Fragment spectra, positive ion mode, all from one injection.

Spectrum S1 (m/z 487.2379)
145.104; 0.123 C8H17S+
157.100; 0.082 C12H13+
183.121; 0.091 C11H19S+
199.150; 0.070
225.160; 0.095
243.139; 0.128
245.154; 0.075 C16H21O2+
307.243; 0.241
331.166; 0.064
335.238; 0.144 C21H35OS+
351.187; 0.070 C16H31O6S+
353.248; 1.000 C21H37O2S+
354.256; 0.093
369.193; 0.092
371.256; 0.231
389.265; 0.249 C24H37O4+ (H2O4S lost)
390.277; 0.078
398.258; 0.062
407.282; 0.267 C24H39O5+ (SO3 lost)
408.278; 0.061
469.231; 0.114
485.262; 0.060
Annotation: Likely formula C24H38O8S ([M+H]+, ion C24H39O8S+). (p = 0.76). It comes off at 270 s.

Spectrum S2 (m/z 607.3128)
86.097; 0.092 C5H12N+
124.076; 0.061 C7H10NO+
146.086; 0.072
180.102; 1.000 C10H14NO2+
181.113; 0.181
197.134; 0.059 C15H17+
225.058; 0.059
275.962; 0.065
287.142; 0.092
302.121; 0.065 C13H20NO7+
303.173; 0.533
303.350; 0.057
304.174; 0.208
380.285; 0.076
411.251; 0.085
461.118; 0.057
482.229; 0.105
484.250; 0.063 C31H34NO4+
543.180; 0.076
560.299; 0.074
605.109; 0.059
607.314; 0.208 precursor
Annotation: Likely formula C33H42N4O7 ([M+H]+, ion C33H43N4O7+). Likely class: Tetrapyrroles and derivatives. This scan alone may not settle the call. (p = 0.83). It comes off at 270 s.

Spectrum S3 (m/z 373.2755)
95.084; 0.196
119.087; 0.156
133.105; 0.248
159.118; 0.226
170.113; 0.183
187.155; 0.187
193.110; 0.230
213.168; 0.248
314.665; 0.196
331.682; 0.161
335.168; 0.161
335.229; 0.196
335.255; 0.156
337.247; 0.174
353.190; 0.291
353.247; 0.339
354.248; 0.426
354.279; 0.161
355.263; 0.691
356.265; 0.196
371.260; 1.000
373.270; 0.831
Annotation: Ion formula probably C24H37O3+. Much of the strong signal is not assigned to this ion. It comes off at 271 s.

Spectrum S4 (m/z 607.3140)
118.086; 0.094 C5H12NO2+
140.067; 0.098
180.103; 1.000 C10H14NO2+
184.073; 0.091 C7H10N3O3+
202.087; 0.091 C12H12NO2+
202.119; 0.101 C8H16N3O3+
211.141; 0.118 C6H19N4O4+
214.157; 0.104
229.123; 0.125 C15H17O2+
301.158; 0.155 C22H21O+
302.154; 0.101 C21H20NO+
303.172; 0.768
304.175; 0.280
415.170; 0.158 C30H23O2+
474.660; 0.125
474.717; 0.094
478.527; 0.115
534.590; 0.121
540.768; 0.098
564.818; 0.121
581.738; 0.111
589.190; 0.104
Annotation: Likely formula C33H42N4O7 ([M+H]+, ion C33H43N4O7+). Likely class: Tetrapyrroles and derivatives. This scan alone may not settle the call. (p = 0.82). It comes off at 272 s.

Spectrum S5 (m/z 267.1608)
81.035; 0.087
120.963; 0.055
129.062; 0.042
145.108; 0.065
146.104; 0.072
149.015; 0.052
161.091; 0.127
163.112; 0.137 C11H15O+
165.091; 0.169 C10H13O2+
176.118; 0.077
180.119; 0.177
192.052; 0.065
193.089; 0.114
194.091; 0.065
203.144; 1.000 C14H19O+ (CH2O2 + H2O lost)
204.144; 0.057
205.051; 0.062
221.157; 0.177
231.138; 0.147 C15H19O2+ (2 H2O lost)
239.957; 0.057
249.067; 0.090
249.147; 0.070 C15H21O3+ (H2O lost)
Annotation: Ion formula probably C15H23O4+. This scan alone may not settle the call. (p = 0.90). It comes off at 273 s.

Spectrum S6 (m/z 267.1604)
98.974; 0.056
111.038; 0.048
121.064; 0.045 C8H9O+
155.086; 0.065 C12H11+
165.098; 0.183
173.092; 0.048
175.109; 0.115
180.118; 0.220
185.127; 0.034
199.879; 0.042
203.145; 1.000 C14H19O+ (CH2O2 + H2O lost)
204.153; 0.045
205.015; 0.034
224.052; 0.104
228.988; 0.034
231.144; 0.073
233.154; 0.065
244.986; 0.048
245.120; 0.085
249.150; 0.146 C15H21O3+ (H2O lost)
253.134; 0.085
261.122; 0.082
Annotation: Likely formula C15H22O4 ([M+H]+, ion C15H23O4+). (p = 0.76). It comes off at 273 s.

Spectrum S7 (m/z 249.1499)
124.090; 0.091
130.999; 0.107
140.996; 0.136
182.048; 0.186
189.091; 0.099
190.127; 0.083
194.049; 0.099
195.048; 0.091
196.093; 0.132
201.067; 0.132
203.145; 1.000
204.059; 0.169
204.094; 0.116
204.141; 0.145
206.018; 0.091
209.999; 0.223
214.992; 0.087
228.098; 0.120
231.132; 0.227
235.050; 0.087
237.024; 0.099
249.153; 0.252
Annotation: Ion formula probably C15H21O3+. Much of the strong signal is not assigned to this ion. It comes off at 274 s.

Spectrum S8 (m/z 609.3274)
124.074; 0.066
164.072; 0.111 C9H10NO2+
180.104; 0.797
181.103; 0.194 C14H13+
182.085; 0.046
204.092; 0.060
238.087; 0.041 C15H12NO2+
287.135; 0.051 C11H19N4O5+
303.171; 1.000
304.176; 0.143
320.179; 0.043 C13H26N3O6+
323.070; 0.046
365.124; 0.045 C19H17N4O4+
482.226; 0.086 C26H32N3O6+
484.249; 0.084 C31H34NO4+
485.245; 0.078 C30H33N2O4+
487.276; 0.050 C27H39N2O6+
529.328; 0.043
567.249; 0.046
585.245; 0.071
607.310; 0.137
609.330; 0.472 precursor
Annotation: Likely formula C33H44N4O7 ([M+H]+, ion C33H45N4O7+). Likely class: Tetrapyrroles and derivatives. This scan alone may not settle the call. (p = 0.80). It comes off at 277 s.
Candidates for C33H44N4O7 [M+H]+, with the chance of each: CCC1=C(C)C(Cc2[nH]c(Cc3[nH]c(CC4NC(=O)C(C)=C4CCO)c(C)c3CCC(=O)O)c(CCC(=O)O)c2C)NC1=O 0.22; CC=C1C(=O)NC(Cc2[nH]c(Cc3[nH]c(=CC4NC(=O)C(C)C4CC)c(=CO)c3CCC(=O)O)c(CCC(=O)O)c2C)C1C 0.03; CCC1C(=O)NC(Cc2[nH]c(Cc3[nH]c(C=C4NC(=O)C(C)C4CC)c(C)c3CCC(=O)O)c(CCC(=O)O)c2C)C1=CO 0.03; none of these 0.72

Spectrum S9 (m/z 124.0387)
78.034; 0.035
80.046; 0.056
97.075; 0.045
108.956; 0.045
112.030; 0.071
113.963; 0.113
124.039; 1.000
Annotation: Composition C6H6NO2+; not identified further. This scan alone may not settle the call. It comes off at 278 s.

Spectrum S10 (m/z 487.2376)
145.101; 0.031
152.071; 0.030
194.082; 0.053
211.153; 0.032
237.165; 0.028
259.136; 0.029
259.173; 0.033
293.229; 0.029
333.177; 0.042
335.235; 0.087
351.189; 0.032
353.248; 0.281 C21H37O2S+
354.252; 0.082
355.249; 0.030
371.259; 1.000 C21H39O3S+
372.213; 0.037
372.264; 0.235
373.086; 0.028
373.265; 0.045
389.277; 0.081
390.286; 0.043
485.247; 0.028
Annotation: Likely formula C24H38O8S ([M+H]+, ion C24H39O8S+). (p = 0.74). It comes off at 279 s.
Candidates for C24H38O8S [M+H]+, with the chance of each: CC(CCC(=O)O)C1CCC2C3C(OS(=O)(=O)O)CC4CC(=O)CCC4(C)C3CC(O)C12C 0.31; CC(CCC(=O)O)C1CCC2C3C(O)CC4CC(=O)CCC4(C)C3CC(OS(=O)(=O)O)C12C (in silico) 0.04; CC(CCC(=O)O)C1CCC2C3C(O)C=C4CC(OS(=O)(=O)O)CCC4(C)C3CC(O)C12C (in silico) 0.03; none of these 0.62

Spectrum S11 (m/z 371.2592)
135.117; 0.065 C10H15+
157.101; 0.038 C12H13+
159.120; 0.095
163.109; 0.052
165.075; 0.038
173.133; 0.062 C13H17+
181.125; 0.030
203.131; 0.033
225.166; 0.047 C17H21+
245.155; 0.055 C16H21O2+
252.195; 0.032
265.192; 0.039
270.200; 0.052
283.215; 0.060
311.199; 0.042 C21H27O2+ (C3H8O lost)
313.210; 0.050
335.232; 0.055
353.251; 0.320 C24H33O2+ (H2O lost)
354.253; 0.076
355.273; 0.032
369.244; 0.040
371.259; 1.000 precursor
Annotation: Ion formula probably C24H35O3+. (p = 0.83). It comes off at 280 s.

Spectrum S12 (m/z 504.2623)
145.100; 0.054 C11H13+
197.132; 0.099 C15H17+
211.153; 0.047 C13H23S+
252.188; 0.046
312.200; 0.078
322.140; 0.060
335.242; 0.218
342.031; 0.059
353.183; 0.085
353.248; 0.340 C21H37O2S+
354.260; 0.055
371.259; 1.000 C21H39O3S+
372.265; 0.244
406.290; 0.106
407.298; 0.072
411.250; 0.601
424.306; 0.901 C24H42NO5+ (SO3 lost)
425.308; 0.109
429.262; 0.456
485.272; 0.047
502.155; 0.049
504.265; 0.181 precursor
Annotation: Ion formula probably C24H42NO8S+. This scan alone may not settle the call. (p = 0.79). It comes off at 280 s.

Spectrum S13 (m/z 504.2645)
132.095; 0.057
209.136; 0.064 C13H21S+
229.158; 0.088 C16H21O+
236.158; 0.072
283.203; 0.079
301.224; 0.054
309.225; 0.063
335.243; 0.179
353.248; 0.412 C21H37O2S+
354.251; 0.223 C16H36NO7+
371.258; 1.000 C21H39O3S+
372.265; 0.374
373.268; 0.104
389.269; 0.157 C21H41O4S+
406.294; 0.092 C24H40NO4+ (H2O4S lost)
407.307; 0.120
411.254; 0.828 C23H39O4S+ (CH3NO4 lost)
424.306; 0.910 C24H42NO5+ (SO3 lost)
425.311; 0.129
429.266; 0.284 C23H41O5S+ (CHNO3 lost)
502.335; 0.089
504.260; 0.160 precursor
Annotation: Ion formula probably C24H42NO8S+. This scan alone may not settle the call. (p = 0.77). It comes off at 281 s.

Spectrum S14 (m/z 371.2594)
107.084; 0.036 C8H11+
123.078; 0.038
145.103; 0.100
147.118; 0.036 C11H15+
169.101; 0.061 C13H13+
173.134; 0.063 C13H17+
186.134; 0.041
196.130; 0.038
197.137; 0.086
202.105; 0.044
215.146; 0.039
225.167; 0.037
227.144; 0.042 C16H19O+
237.167; 0.131
241.160; 0.053 C17H21O+
245.149; 0.036
271.169; 0.040 C18H23O2+
295.213; 0.044
335.239; 0.081 C24H31O+ (2 H2O lost)
353.246; 0.302 C24H33O2+ (H2O lost)
354.252; 0.044
371.259; 1.000 precursor
Annotation: Ion formula probably C24H35O3+. (p = 0.82). It comes off at 282 s.

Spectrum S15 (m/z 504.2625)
131.084; 0.083 C10H11+
149.133; 0.068 C11H17+
159.118; 0.137
199.152; 0.144 C12H23S+
211.149; 0.059 C16H19+
229.160; 0.063
253.194; 0.063 C19H25+
293.191; 0.069
335.252; 0.073
353.245; 0.467
354.253; 0.100
371.262; 1.000 C21H39O3S+
372.258; 0.122 C20H38NO3S+
389.154; 0.061
389.269; 0.103 C21H41O4S+
406.292; 0.088
411.250; 0.638
414.894; 0.063
424.310; 0.301 C24H42NO5+ (SO3 lost)
429.260; 0.311
502.281; 0.146
504.257; 0.105 precursor
Annotation: Ion formula probably C24H42NO8S+. This scan alone may not settle the call. (p = 0.79). It comes off at 282 s.

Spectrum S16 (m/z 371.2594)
131.086; 0.048 C10H11+
145.106; 0.053
155.087; 0.045 C12H11+
159.121; 0.055
161.135; 0.045
183.117; 0.053 C14H15+
199.110; 0.041 C14H15O+
199.146; 0.034 C15H19+
226.164; 0.037
227.151; 0.047
239.187; 0.042
245.150; 0.057
247.170; 0.072 C16H23O2+
256.183; 0.045
333.677; 0.038
335.239; 0.073 C24H31O+ (2 H2O lost)
353.249; 0.336 C24H33O2+ (H2O lost)
354.250; 0.112
355.267; 0.110
369.041; 0.038
369.140; 0.073
371.259; 1.000 precursor
Annotation: Ion formula probably C24H35O3+. (p = 0.85). It comes off at 283 s.

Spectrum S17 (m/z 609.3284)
101.069; 0.047
110.937; 0.056
121.088; 0.042
124.076; 0.098 C7H10NO+
136.077; 0.063 C8H10NO+
180.103; 1.000 C10H14NO2+
181.108; 0.145
182.083; 0.195
182.105; 0.065
243.122; 0.043
282.073; 0.047 C11H12N3O6+
303.172; 0.461
304.180; 0.106 C20H22N3+
305.177; 0.052
308.120; 0.044 C21H14N3+
359.247; 0.044
457.182; 0.046
482.226; 0.046 C26H32N3O6+
484.245; 0.306
486.257; 0.047 C26H36N3O6+
607.323; 0.090
609.332; 0.356 precursor
Annotation: Ion formula probably C33H45N4O7+. This scan alone may not settle the call. (p = 0.79). It comes off at 284 s.

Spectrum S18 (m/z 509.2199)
147.120; 0.052 C8H19S+
175.146; 0.025
209.158; 0.022
239.180; 0.024
261.188; 0.034
280.032; 0.041
355.265; 0.244
356.264; 0.040
373.275; 0.130 C22H38NaO3+
374.285; 0.087
391.286; 0.032
393.244; 0.046
397.307; 0.035
408.319; 0.098
411.253; 0.435 C24H36NaO4+ (H2O4S lost)
412.257; 0.063
413.265; 1.000 C24H38NaO4+ (O4S lost)
414.269; 0.303
429.264; 0.240 C24H38NaO5+ (SO3 lost)
430.264; 0.078
473.331; 0.025
509.221; 0.070 precursor
Annotation: Ion formula probably C24H38NaO8S+. (p = 0.64). It comes off at 284 s.
Candidates for C24H38O8S [M+Na]+, with the chance of each: CC(CCC(=O)O)C1CCC2C3C(OS(=O)(=O)O)CC4CC(=O)CCC4(C)C3CC(O)C12C 0.35; none of these 0.65

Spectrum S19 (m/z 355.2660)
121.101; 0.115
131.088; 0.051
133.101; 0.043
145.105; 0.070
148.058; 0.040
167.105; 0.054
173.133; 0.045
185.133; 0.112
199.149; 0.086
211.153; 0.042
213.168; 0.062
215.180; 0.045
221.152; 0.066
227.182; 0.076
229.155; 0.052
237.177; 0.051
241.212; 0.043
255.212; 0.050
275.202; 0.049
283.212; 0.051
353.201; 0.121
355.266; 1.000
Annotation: Composition C24H35O2+; not identified further. This scan alone may not settle the call. It comes off at 284 s.

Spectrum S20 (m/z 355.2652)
95.085; 0.026 C7H11+
119.086; 0.057 C9H11+
131.085; 0.052 C10H11+
133.102; 0.038 C10H13+
135.118; 0.038 C10H15+
145.101; 0.060 C11H13+
147.117; 0.055 C11H15+
159.120; 0.051
173.134; 0.028 C13H17+
185.133; 0.033 C14H17+
199.152; 0.035
211.150; 0.041 C16H19+
213.166; 0.103
214.167; 0.028
215.179; 0.046 C16H23+
227.181; 0.031 C17H23+
241.196; 0.028 C18H25+
245.155; 0.035 C16H21O2+
247.171; 0.044 C16H23O2+
261.190; 0.075
353.251; 0.028
355.265; 1.000 precursor
Annotation: Composition C24H35O2+; not identified further. Possibly formed in the source. (p = 0.98). It comes off at 286 s.

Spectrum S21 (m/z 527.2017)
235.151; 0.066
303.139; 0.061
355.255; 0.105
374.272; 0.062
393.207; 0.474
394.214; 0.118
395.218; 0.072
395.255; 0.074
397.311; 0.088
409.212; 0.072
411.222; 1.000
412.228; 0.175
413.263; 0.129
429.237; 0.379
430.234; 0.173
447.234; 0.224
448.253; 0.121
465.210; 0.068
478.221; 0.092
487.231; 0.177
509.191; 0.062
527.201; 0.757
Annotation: Ion formula probably C23H37NaO10P+. It comes off at 292 s.

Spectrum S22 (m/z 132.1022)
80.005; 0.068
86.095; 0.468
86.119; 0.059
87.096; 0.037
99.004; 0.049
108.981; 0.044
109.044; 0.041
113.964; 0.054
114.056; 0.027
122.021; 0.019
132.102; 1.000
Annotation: Composition C6H14NO2+; not identified further. This scan alone may not settle the call. It comes off at 294 s.

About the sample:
Sample origin: Mus musculus
MS platform: maXis
Study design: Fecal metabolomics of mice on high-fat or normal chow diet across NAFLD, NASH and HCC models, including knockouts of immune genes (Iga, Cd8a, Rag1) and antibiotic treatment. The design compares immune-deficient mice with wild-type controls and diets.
Genotype: Iga knockout
Material: feces
Strain: C57Bl/6
Health: obese no IgA
Time: 11 months
Treatment: high-fat diet
Method: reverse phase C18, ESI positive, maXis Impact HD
Extract: ethanol-water (9:1)
Antibiotics: none
Project: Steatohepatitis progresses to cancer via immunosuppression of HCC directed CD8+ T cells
